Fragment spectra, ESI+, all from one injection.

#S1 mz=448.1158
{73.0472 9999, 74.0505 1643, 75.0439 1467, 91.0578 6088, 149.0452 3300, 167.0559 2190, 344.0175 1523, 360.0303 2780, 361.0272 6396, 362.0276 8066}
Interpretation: Likely metal adduct ion. Confidence 0.89. It comes off at 0.3 min. CE 35.

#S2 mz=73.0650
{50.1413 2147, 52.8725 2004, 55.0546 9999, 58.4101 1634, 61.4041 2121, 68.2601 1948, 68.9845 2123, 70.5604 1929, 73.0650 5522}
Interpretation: Ion formula C4H9O+; adduct and structure open. It comes off at 0.3 min. CE 35.

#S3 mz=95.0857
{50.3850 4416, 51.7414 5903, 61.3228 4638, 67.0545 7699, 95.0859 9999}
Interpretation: Best ion formula, uncertain: C7H11+. This scan alone may not settle the call. It comes off at 0.4 min. CE 35.

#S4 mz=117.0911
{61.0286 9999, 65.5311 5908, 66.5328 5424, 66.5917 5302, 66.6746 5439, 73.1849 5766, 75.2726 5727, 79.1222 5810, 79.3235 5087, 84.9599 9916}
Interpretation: Ion formula C6H13O2+; adduct and structure open. Much of the strong signal is not assigned to this ion. The spectrum may be mixed. It comes off at 0.4 min. CE 35.

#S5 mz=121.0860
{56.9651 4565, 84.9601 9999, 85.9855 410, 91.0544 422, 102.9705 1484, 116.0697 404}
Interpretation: Ion formula C5H13O3+; adduct and structure open. Another ion of the same compound would help confirm this. Much of the strong signal is not assigned to this ion. The spectrum may be mixed. It comes off at 0.4 min. CE 35.

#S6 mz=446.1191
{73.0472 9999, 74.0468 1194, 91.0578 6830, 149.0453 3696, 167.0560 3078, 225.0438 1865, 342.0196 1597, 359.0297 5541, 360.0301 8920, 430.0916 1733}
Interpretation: Likely siloxane background ion. Confidence 0.95. It comes off at 0.4 min. CE 35.

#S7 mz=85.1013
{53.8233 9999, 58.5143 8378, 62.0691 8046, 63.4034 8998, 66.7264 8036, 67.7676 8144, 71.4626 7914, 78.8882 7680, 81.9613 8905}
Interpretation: Ion formula C6H13+; adduct and structure open. Much of the strong signal is not assigned to this ion. The spectrum may be mixed. It comes off at 0.4 min. CE 35.

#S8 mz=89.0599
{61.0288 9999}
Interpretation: Ion formula C4H9O2+; adduct and structure open. This scan alone may not settle the call. Confidence 0.98. It comes off at 0.4 min. CE 35.
Ranked candidates for C4H8O2 [M+H]+: Ethyl acetate, CCOC(C)=O 0.27 | not listed 0.73
Annotated peaks: 61.0288 C2H5O2+ (loss of C2H4)

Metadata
Sample origin: Vibrio cholerae
MS platform: Thermo Fusion Orbitrap
Study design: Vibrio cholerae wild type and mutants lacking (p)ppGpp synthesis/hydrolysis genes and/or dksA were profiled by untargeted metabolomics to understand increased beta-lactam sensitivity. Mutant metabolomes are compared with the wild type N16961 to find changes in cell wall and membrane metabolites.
Strain: N16961 background
Method: rp pos
Material: bacterial cells
This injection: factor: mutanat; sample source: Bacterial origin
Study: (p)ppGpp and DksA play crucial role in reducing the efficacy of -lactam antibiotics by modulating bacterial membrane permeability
